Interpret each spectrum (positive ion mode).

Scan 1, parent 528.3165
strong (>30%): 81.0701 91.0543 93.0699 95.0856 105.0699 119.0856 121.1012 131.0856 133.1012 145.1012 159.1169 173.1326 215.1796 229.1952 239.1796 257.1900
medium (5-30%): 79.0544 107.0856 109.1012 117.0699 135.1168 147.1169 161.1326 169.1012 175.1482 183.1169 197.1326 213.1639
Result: Ion formula probably C27H46NO9+. (p = 0.60). tR 582 s.
Peak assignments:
257.1900 C18H25O+
239.1796 C18H23+
229.1952 C17H25+
215.1796 C16H23+
213.1639 C16H21+
197.1326 C15H17+
183.1169 C14H15+
175.1482 C13H19+
173.1326 C13H17+
169.1012 C13H13+
161.1326 C12H17+
159.1169 C12H15+
147.1169 C11H15+
145.1012 C11H13+
135.1168 C10H15+
133.1012 C10H13+
131.0856 C10H11+
121.1012 C9H13+
119.0856 C9H11+
117.0699 C9H9+
109.1012 C8H13+
107.0856 C8H11+
105.0699 C8H9+
95.0856 C7H11+
93.0699 C7H9+
91.0543 C7H7+
81.0701 C6H9+
79.0544 C6H7+

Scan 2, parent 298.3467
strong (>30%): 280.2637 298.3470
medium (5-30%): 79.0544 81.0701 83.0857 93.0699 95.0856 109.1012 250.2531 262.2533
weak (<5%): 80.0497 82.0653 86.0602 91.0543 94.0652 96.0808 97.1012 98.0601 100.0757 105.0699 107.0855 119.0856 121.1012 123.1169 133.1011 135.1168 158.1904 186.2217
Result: Ion formula probably C20H44N+. The call may need more than this one scan. Much of the strong signal is not assigned to this ion. tR 592 s.

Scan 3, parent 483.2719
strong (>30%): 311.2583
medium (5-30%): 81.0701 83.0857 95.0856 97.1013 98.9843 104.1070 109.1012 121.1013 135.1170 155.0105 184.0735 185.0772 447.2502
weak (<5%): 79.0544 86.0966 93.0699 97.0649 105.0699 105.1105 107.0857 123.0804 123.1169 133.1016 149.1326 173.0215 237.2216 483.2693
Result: Ion C22H44O9P+, likely [M+H]+ of C22H43O9P; structure open. Likely class: Glycerophospholipids. (p = 0.96). tR 594 s.
Peak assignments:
483.2693 C22H44O9P+ precursor
447.2502 C22H40O7P+ (loss of 2 H2O)
311.2583 C19H35O3+ (loss of C3H9O6P)
184.0735 C9H12O4+•
155.0105 C3H8O5P+
135.1170 C10H15+
121.1013 C9H13+
109.1012 C8H13+
107.0857 C8H11+
98.9843 H4O4P+
97.1013 C7H13+
95.0856 C7H11+
93.0699 C7H9+
83.0857 C6H11+
81.0701 C6H9+

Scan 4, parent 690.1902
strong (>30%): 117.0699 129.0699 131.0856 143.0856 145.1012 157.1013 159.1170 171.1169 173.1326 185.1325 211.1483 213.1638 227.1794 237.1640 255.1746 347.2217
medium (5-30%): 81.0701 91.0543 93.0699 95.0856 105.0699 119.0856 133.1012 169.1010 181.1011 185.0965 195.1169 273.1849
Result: Small ions: 173.1326 C13H17+, 171.1169 C13H15+, 169.1010 C13H13+, 159.1170 C12H15+, 157.1013 C12H13+, 145.1012 C11H13+, 143.0856 C11H11+, 133.1012 C10H13+, 131.0856 C10H11+, 129.0699 C10H9+, 119.0856 C9H11+, 117.0699 C9H9+, 105.0699 C8H9+, 95.0856 C7H11+, 93.0699 C7H9+, 91.0543 C7H7+, 81.0701 C6H9+. Commonly read as 91.0543 (benzyl or tropylium), though other structures fit. tR 600 s.

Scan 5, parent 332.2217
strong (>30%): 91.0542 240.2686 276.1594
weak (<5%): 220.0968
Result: Ion formula probably C20H30NO3+. This scan alone may not settle the call. (p = 0.70). tR 608 s.
Peak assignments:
276.1594 C16H22NO3+ (loss of C4H8)
91.0542 C7H7+

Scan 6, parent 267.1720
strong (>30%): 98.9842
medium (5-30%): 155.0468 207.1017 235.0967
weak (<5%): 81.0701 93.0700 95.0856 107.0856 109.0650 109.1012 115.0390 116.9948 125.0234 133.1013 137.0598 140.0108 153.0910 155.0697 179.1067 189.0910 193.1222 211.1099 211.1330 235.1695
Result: Tentatively Tributyl phosphate, CCCCOP(=O)(OCCCC)OCCCC (C12H27O4P, [M+H]+). (p = 0.63). tR 616 s.
Possible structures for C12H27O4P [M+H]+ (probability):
Tributyl phosphate, CCCCOP(=O)(OCCCC)OCCCC 0.63
Triisobutyl phosphate, CC(C)COP(=O)(OCC(C)C)OCC(C)C 0.08
none of these 0.29
Peak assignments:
155.0468 C4H12O4P+ (loss of C8H16)
98.9842 H4O4P+ (loss of C12H24)

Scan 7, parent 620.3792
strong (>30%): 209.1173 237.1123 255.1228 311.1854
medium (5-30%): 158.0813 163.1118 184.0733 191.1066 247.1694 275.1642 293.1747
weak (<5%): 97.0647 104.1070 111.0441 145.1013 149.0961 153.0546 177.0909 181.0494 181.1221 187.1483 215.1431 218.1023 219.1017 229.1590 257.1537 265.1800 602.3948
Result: Ion formula probably C34H54NO9+. (p = 0.55). tR 641 s.
Peak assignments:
311.1854 C17H27O5+
293.1747 C17H25O4+
275.1642 C17H23O3+
255.1228 C13H19O5+
247.1694 C16H23O2+
237.1123 C13H17O4+
209.1173 C12H17O3+
191.1066 C12H15O2+
163.1118 C11H15O+
158.0813 C7H12NO3+

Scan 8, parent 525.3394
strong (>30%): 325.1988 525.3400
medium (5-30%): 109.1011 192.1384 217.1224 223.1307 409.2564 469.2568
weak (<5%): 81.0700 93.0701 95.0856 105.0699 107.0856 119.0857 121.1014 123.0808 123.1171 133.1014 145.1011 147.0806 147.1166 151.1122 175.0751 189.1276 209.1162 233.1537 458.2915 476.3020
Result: Small ions: 151.1122 C10H15O+, 147.1166 C11H15+, 145.1011 C11H13+, 133.1014 C10H13+, 123.1171 C9H15+, 123.0808 C8H11O+, 121.1014 C9H13+, 119.0857 C9H11+, 109.1011 C8H13+, 107.0856 C8H11+, 105.0699 C8H9+, 95.0856 C7H11+, 93.0701 C7H9+, 81.0700 C6H9+. tR 663 s.

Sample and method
Source given for the study: environmental samples
Mass spectrometer: Q Exactive
Study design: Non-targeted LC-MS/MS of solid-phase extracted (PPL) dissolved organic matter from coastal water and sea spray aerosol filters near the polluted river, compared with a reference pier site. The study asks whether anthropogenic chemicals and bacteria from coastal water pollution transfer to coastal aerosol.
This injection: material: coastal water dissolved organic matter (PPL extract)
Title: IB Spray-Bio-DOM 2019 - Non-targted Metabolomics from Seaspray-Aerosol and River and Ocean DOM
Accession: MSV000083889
